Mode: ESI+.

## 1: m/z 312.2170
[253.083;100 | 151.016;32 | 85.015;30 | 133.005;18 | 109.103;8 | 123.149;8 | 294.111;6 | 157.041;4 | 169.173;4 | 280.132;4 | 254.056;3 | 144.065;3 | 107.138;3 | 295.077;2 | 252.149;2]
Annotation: Ion formula probably C17H30NO4+. A better scan would help confirm this. Some main peaks are unassigned, so the spectrum may be mixed. Eluted at 2.9 min.

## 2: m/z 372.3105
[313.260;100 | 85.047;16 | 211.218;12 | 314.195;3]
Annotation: Ion formula C21H42NO4+; adduct and structure open. Likely class: Fatty Acyls. A better scan would help confirm this. Eluted at 6.0 min.

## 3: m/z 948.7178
[133.086;100 <C6H13O3+> | 177.112;30 <C8H17O4+> | 117.091;16 <C6H13O2+> | 128.954;13 | 131.070;7 <C6H11O3+> | 175.096;5 <C8H15O4+> | 111.117;5 <C8H15+> | 221.140;4 | 556.401;3 | 113.133;3 | 492.782;3 | 97.101;3 | 699.417;3 | 263.945;3 | 209.915;3 | 274.175;3 | 396.810;3 | 92.920;3 | 285.115;3 | 258.712;3 | 129.114;3 | 276.067;3 | 133.137;2]
Annotation: Tentatively CCCCCCCCCCCCCCCCCCOCCOCCOCCOCCOCCOCCOCCOCCOCCOCCOCCOCCOCCOCCOCCO or a related isomer (C48H98O16, [M+NH4]+). Eluted at 11.3 min.
Ranked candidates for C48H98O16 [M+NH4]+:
CCCCCCCCCCCCCCCCCCOCCOCCOCCOCCOCCOCCOCCOCCOCCOCCOCCOCCOCCOCCOCCO: 0.60
other: 0.40

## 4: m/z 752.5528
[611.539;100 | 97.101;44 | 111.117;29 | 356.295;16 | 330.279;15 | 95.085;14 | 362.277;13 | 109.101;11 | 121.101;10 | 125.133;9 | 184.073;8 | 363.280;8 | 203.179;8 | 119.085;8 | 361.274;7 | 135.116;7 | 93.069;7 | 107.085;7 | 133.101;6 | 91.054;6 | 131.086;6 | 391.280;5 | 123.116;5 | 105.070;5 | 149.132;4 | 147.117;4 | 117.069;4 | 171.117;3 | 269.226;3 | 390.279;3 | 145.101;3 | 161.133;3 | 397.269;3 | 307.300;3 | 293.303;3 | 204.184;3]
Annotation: Small ions: 135.116 C10H15+, 133.101 C10H13+, 131.086 C10H11+, 125.133 C9H17+, 123.116 C9H15+, 121.101 C9H13+, 119.085 C9H11+, 111.117 C8H15+, 109.101 C8H13+, 107.085 C8H11+, 97.101 C7H13+, 95.085 C7H11+, 93.069 C7H9+, 91.054 C7H7+. Formula: undetermined. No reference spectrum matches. Eluted at 20.7 min.

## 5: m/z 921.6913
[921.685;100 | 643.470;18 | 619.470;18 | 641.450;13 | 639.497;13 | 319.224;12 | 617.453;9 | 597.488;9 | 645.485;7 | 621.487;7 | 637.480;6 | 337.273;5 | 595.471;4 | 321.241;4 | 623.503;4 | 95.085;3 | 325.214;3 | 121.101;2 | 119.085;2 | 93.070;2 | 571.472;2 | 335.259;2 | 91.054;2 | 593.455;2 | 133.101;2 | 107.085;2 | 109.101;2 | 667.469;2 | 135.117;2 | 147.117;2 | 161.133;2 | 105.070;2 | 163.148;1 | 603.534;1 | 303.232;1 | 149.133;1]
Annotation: Small ions: 163.148 C12H19+, 149.133 C11H17+, 147.117 C11H15+, 135.117 C10H15+, 133.101 C10H13+, 121.101 C9H13+, 119.085 C9H11+, 109.101 C8H13+, 107.085 C8H11+, 105.070 C8H9+, 95.085 C7H11+, 93.070 C7H9+, 91.054 C7H7+. Formula: undetermined. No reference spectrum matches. Eluted at 26.0 min.

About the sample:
Sample origin: Homo sapiens
Acquired on: LTQ Velos ETD
Study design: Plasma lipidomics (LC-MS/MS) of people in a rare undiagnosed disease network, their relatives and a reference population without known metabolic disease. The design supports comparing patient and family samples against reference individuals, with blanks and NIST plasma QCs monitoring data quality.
Material: blood plasma
Clinical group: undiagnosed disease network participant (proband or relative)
Method: LC-MS/MS lipidomics positive mode
Data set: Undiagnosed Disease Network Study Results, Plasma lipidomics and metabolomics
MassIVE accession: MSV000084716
